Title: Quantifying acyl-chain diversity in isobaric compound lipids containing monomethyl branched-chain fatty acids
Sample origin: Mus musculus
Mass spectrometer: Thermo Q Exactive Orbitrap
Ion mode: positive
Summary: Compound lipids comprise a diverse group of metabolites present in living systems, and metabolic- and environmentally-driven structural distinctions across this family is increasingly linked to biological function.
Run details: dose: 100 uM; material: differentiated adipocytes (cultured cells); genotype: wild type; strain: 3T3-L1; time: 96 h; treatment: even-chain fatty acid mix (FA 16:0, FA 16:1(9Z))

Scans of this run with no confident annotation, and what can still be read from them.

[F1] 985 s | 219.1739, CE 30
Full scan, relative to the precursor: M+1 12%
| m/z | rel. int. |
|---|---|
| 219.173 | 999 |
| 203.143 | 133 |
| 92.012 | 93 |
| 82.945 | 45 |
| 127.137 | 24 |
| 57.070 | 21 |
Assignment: Ion formula probably C15H23O+. May be an in-source fragment.

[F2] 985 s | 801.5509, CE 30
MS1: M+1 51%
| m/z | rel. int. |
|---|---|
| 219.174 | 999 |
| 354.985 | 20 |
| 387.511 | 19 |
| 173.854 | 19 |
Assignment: Likely Irganox 3114, CC(C)(C)c1cc(Cn2c(=O)n(Cc3cc(C(C)(C)C)c(O)c(C(C)(C)C)c3)c(=O)n(Cc3cc(C(C)(C)C)c(O)c(C(C)(C)C)c3)c2=O)cc(C(C)(C)C)c1O (C48H69N3O6, [M+NH4]+).
Possible structures for C48H69N3O6 [M+NH4]+ (probability): Irganox 3114, CC(C)(C)c1cc(Cn2c(=O)n(Cc3cc(C(C)(C)C)c(O)c(C(C)(C)C)c3)c(=O)n(Cc3cc(C(C)(C)C)c(O)c(C(C)(C)C)c3)c2=O)cc(C(C)(C)C)c1O 81% | not listed 19%

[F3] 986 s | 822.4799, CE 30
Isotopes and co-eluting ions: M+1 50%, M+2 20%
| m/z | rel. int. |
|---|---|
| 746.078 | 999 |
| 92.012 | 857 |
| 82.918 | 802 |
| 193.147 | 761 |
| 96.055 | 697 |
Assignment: Ion formula probably C48H69KN3O6+. Another ion of the same compound would help confirm this.

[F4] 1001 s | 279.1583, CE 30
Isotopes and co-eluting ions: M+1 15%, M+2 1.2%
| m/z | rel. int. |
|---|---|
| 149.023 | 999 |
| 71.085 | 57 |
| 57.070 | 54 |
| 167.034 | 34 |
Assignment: [M+H]+ of C16H22O4; best candidate, uncertain: MEHP, CCCCC(CC)COC(=O)c1ccccc1C(=O)O. Class: Benzene and substituted derivatives.
Possible structures for C16H22O4 [M+H]+ (probability): MEHP, CCCCC(CC)COC(=O)c1ccccc1C(=O)O 66% | Octyl hydrogen phthalate, CCCCCCCCOC(=O)c1ccccc1C(=O)O 4% | not listed 30%

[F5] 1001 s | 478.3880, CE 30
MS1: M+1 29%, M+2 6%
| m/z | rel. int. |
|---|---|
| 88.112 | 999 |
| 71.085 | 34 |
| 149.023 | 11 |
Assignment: Ion formula probably C29H52NO4+.

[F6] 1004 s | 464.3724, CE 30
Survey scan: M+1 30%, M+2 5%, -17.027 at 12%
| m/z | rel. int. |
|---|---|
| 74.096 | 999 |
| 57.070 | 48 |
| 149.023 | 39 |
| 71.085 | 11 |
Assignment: Ion formula probably C28H50NO4+.

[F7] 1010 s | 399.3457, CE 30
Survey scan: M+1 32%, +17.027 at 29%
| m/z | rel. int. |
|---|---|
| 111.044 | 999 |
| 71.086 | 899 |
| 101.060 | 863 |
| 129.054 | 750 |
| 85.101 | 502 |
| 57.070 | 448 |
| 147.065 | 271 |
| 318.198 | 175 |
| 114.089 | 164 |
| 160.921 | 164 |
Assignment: Likely formula C24H46O4 ([M+H]+, ion C24H47O4+). Class: Fatty Acyls.
Possible structures for C24H46O4 [M+H]+ (probability): bis(7-methyloctyl) hexanedioate, CC(C)CCCCCCOC(=O)CCCCC(=O)OCCCCCCC(C)C 16% | dinonyl hexanedioate, CCCCCCCCCOC(=O)CCCCC(=O)OCCCCCCCCC 3% | not listed 81%

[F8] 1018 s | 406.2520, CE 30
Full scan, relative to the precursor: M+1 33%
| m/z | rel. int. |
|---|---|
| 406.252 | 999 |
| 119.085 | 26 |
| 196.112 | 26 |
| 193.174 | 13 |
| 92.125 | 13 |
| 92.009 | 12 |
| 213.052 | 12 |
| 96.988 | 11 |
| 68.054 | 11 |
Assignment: Likely diAMS, CC(C)(c1ccccc1)c1ccc(Nc2ccc(C(C)(C)c3ccccc3)cc2)cc1 (C30H31N, [M+H]+).

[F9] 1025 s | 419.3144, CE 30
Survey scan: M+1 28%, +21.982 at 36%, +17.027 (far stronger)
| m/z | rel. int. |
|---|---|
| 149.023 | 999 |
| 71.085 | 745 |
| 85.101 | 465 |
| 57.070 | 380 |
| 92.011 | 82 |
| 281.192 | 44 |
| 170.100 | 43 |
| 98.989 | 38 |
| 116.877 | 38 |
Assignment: Likely formula C26H42O4 ([M+H]+, ion C26H43O4+). Class: Benzene and substituted derivatives.
Possible structures for C26H42O4 [M+H]+ (probability): Diisononyl phthalate, CC(C)CCCCCCOC(=O)c1ccccc1C(=O)OCCCCCCC(C)C 30% | Bis(3,5,5-trimethylhexyl) phthalate, CC(CCOC(=O)c1ccccc1C(=O)OCCC(C)CC(C)(C)C)CC(C)(C)C 5% | bis(2,4-dimethylheptyl) benzene-1,2-dicarboxylate, CCCC(C)CC(C)COC(=O)c1ccccc1C(=O)OCC(C)CC(C)CCC 3% | not listed 62%

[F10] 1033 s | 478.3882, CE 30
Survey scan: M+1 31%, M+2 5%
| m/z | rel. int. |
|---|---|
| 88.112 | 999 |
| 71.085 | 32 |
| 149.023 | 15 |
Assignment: Ion formula probably C29H52NO4+.

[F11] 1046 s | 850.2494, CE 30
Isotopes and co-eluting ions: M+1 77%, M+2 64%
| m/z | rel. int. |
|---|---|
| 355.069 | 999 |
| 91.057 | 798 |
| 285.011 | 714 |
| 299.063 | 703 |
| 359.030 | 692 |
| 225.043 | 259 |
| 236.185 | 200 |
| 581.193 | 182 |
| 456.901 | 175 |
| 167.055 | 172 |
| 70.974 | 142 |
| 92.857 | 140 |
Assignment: Likely siloxane background ion.

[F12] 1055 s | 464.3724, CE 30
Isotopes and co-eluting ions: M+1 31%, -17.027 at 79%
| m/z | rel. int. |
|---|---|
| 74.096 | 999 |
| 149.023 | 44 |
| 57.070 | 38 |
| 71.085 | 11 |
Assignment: Ion formula probably C28H50NO4+.

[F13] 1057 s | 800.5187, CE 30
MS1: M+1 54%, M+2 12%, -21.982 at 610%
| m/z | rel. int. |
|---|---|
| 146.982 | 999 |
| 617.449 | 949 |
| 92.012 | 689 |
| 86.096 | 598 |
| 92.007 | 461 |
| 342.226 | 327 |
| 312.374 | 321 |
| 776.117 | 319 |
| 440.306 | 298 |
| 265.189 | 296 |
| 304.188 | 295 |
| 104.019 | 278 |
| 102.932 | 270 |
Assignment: Likely the lipid PC 36:6 (C44H76NO8P, [M+Na]+). Another ion of the same compound would help confirm this.

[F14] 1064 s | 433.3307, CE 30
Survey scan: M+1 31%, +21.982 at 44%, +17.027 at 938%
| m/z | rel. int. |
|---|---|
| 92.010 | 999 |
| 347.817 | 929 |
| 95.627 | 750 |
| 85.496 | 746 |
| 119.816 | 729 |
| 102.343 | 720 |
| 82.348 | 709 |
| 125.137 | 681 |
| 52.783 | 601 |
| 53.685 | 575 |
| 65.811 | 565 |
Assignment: Ion formula probably C27H45O4+. Much of the strong signal is not assigned to this ion.

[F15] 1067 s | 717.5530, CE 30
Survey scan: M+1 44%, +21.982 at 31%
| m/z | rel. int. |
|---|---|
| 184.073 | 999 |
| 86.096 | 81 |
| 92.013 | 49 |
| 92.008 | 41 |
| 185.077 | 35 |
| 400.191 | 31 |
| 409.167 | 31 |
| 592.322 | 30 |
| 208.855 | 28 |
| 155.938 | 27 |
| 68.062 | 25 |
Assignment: Ion formula probably C39H78N2O7P+.
